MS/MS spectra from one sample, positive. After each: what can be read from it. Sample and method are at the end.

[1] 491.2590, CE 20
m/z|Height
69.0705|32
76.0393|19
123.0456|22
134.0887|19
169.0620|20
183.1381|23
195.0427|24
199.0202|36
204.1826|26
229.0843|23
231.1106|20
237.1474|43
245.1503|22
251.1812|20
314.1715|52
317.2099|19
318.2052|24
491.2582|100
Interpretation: Small ions: 76.0393 C2H6NO2+. No confident formula. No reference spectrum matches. Retention time: 10.4 min.

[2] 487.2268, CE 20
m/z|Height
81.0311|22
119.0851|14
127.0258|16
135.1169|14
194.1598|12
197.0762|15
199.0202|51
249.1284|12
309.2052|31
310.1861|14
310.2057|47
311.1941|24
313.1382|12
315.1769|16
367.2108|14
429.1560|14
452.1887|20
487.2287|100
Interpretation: Best ion formula, uncertain: C25H36NaO8+. A better scan would help confirm this. Retention time: 10.4 min.

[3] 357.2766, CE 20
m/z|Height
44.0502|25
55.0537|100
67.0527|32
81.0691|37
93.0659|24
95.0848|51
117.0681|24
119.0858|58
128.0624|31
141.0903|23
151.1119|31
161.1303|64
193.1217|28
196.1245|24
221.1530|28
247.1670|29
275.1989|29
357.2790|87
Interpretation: Best ion formula, uncertain: C24H37O2+. Retention time: 10.4 min.

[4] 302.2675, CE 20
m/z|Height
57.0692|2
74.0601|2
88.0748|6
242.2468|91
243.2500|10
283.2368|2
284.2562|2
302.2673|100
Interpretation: [M+H]+ of C17H35NO3; a weak lead is 3-[dodecyl(2-hydroxyethyl)amino]propanoic acid, CCCCCCCCCCCCN(CCO)CCC(=O)O or something close to it. Retention time: 10.4 min.
Chance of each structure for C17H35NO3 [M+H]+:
- 3-[dodecyl(2-hydroxyethyl)amino]propanoic acid, CCCCCCCCCCCCN(CCO)CCC(=O)O 0.65
- other 0.35
Peak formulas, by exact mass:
- 302.2673 = C17H36NO3+ precursor
- 242.2468 = C15H32NO+ (loss of C2H4O2)
- 88.0748 = C4H10NO+

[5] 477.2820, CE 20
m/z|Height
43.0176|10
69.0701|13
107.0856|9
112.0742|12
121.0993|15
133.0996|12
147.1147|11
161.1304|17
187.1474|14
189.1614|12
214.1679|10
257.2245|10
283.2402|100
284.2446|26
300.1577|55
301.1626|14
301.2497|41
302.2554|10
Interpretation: The ion is C27H41O7+. Retention time: 10.4 min.

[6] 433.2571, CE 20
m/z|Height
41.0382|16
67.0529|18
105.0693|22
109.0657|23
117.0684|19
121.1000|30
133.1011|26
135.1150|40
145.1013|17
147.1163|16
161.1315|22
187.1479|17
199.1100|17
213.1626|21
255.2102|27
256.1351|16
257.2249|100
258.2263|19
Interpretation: Best ion formula, uncertain: C25H37O6+. Retention time: 10.4 min.
Peak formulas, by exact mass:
- 257.2249 = C19H29+
- 255.2102 = C19H27+
- 213.1626 = C16H21+
- 199.1100 = C14H15O+
- 187.1479 = C14H19+
- 161.1315 = C12H17+
- 147.1163 = C11H15+
- 145.1013 = C11H13+
- 133.1011 = C10H13+
- 121.1000 = C9H13+
- 117.0684 = C9H9+
- 105.0693 = C8H9+
- 41.0382 = C3H5+

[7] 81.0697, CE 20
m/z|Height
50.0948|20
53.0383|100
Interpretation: Best ion formula, uncertain: C6H9+. A better scan would help confirm this. Retention time: 10.4 min.
Peak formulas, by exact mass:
- 53.0383 = C4H5+ (loss of C2H4)

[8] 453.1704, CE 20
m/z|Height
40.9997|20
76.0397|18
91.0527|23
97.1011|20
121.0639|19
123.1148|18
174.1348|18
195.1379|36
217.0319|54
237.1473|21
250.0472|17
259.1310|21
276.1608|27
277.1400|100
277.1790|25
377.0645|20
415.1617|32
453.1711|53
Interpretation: Best ion formula, uncertain: C20H30NaO10+. A better scan would help confirm this. Retention time: 10.4 min.
Peak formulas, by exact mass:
- 453.1711 = C20H30NaO10+ precursor
- 277.1790 = C17H25O3+
- 277.1400 = C14H22NaO4+
- 259.1310 = C16H19O3+
- 237.1473 = C14H21O3+
- 217.0319 = C6H10NaO7+
- 195.1379 = C12H19O2+
- 121.0639 = C8H9O+
- 97.1011 = C7H13+
- 40.9997 = H2NaO+

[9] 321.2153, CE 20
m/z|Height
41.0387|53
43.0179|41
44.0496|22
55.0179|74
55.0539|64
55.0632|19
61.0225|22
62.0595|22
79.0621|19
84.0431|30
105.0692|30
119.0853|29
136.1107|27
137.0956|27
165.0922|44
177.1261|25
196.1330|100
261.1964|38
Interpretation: Small ions: 137.0956 C9H13O+, 119.0853 C9H11+, 105.0692 C8H9+, 62.0595 C2H8NO+, 55.0539 C4H7+, 55.0179 C3H3O+, 44.0496 C2H6N+, 43.0179 C2H3O+, 41.0387 C3H5+. Candidate ion formulas, none certain: C18H29N2O3+ (score 0.11, explains 61%). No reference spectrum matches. Retention time: 10.5 min.

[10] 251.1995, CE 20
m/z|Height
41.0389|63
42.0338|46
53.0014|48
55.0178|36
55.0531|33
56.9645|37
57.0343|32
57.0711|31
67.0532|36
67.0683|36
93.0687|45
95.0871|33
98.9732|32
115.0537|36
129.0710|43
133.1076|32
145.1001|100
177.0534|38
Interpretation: Best ion formula, uncertain: C16H27O2+. The spectrum may be mixed. Retention time: 10.5 min.

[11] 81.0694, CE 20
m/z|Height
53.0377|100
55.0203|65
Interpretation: Best ion formula, uncertain: C6H9+. A better scan would help confirm this. Retention time: 10.5 min.
Peak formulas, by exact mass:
- 53.0377 = C4H5+ (loss of C2H4)

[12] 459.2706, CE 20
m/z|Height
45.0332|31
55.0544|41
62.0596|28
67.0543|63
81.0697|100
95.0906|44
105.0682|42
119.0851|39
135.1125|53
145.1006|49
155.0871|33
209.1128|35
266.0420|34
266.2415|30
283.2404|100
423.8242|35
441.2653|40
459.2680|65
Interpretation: Losses from the precursor: C6H8O6 to 283.2404. Small ions: 145.1006 C11H13+, 135.1125 C5H15N2O2+, 119.0851 C9H11+, 81.0697 C6H9+, 67.0543 C5H7+, 62.0596 C2H8NO+, 55.0544 C4H7+, 45.0332 C2H5O+. No confident formula. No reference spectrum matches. Retention time: 10.5 min.

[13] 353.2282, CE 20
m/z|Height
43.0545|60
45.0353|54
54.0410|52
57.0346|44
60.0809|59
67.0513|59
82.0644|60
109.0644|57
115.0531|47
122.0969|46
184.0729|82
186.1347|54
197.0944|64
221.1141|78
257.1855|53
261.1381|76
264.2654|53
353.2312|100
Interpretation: Small ions: 109.0644 C7H9O+, 82.0644 C5H8N+, 60.0809 C3H10N+, 43.0545 C3H7+. No confident formula. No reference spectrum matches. The spectrum may be mixed. Retention time: 10.5 min.

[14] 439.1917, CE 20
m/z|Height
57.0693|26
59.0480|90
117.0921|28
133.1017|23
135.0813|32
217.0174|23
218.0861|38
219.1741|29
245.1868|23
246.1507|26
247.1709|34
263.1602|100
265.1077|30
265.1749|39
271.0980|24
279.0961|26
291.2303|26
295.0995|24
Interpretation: Losses from the precursor: C6H8O6 to 263.1602. Small ions: 57.0693 C4H9+. No confident formula. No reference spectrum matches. Retention time: 10.5 min.

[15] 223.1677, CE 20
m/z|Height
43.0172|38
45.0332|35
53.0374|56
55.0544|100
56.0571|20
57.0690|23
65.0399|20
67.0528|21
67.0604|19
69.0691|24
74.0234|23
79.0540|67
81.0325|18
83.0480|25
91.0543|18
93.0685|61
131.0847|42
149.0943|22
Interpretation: Best ion formula, uncertain: C14H23O2+. Retention time: 10.5 min.
Peak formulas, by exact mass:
- 91.0543 = C7H7+
- 83.0480 = C5H7O+
- 81.0325 = C5H5O+
- 79.0540 = C6H7+
- 69.0691 = C5H9+
- 57.0690 = C4H9+
- 55.0544 = C4H7+
- 53.0374 = C4H5+
- 45.0332 = C2H5O+
- 43.0172 = C2H3O+

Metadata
Organism or sample type: Homo sapiens
Acquired on: Bruker TIMS tof MS
Sample metadata: extract: FASP residue (concentrate); material: urine; chromatography: Reversed phase; Bruker Intensity Solo 1.8 C18-2 (2.1 × 100 mm 1.8 μm 90 Å)
Title: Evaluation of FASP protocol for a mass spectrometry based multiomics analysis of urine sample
